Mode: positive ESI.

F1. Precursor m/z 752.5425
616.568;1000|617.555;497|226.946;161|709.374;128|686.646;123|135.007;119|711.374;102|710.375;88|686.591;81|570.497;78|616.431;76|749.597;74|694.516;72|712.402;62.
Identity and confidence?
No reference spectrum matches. Tentative formulas, best first: C39H79NO10P+, score 0.16. Observed at 10.7 min.

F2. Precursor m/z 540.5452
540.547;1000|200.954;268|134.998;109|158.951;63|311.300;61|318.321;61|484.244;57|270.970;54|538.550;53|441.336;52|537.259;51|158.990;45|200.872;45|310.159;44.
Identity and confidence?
Likely inorganic or metal-containing ion. This scan alone may not settle the call. Estimated probability 0.60. Observed at 12.2 min.

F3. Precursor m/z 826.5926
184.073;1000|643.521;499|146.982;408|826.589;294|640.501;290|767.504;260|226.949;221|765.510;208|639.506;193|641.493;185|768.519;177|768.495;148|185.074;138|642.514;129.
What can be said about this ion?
Tentative composition C46H85NO9P+. Estimated probability 0.62. Observed at 12.3 min.
Fragment ions: 146.982 C4H4O4P+; 639.506 C38H72O5P+; 640.501 C37H71NO5P+; 768.519 C42H75NO9P+ loss of C4H10; 826.589 C46H85NO9P+ (precursor)

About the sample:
Source given for the study: animalia
Instrument: maXis
Preparation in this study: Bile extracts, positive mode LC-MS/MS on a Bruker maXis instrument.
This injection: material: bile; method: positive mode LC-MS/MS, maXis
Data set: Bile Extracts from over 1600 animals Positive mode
Keywords: Bile Acids, Animals, Bile Salts
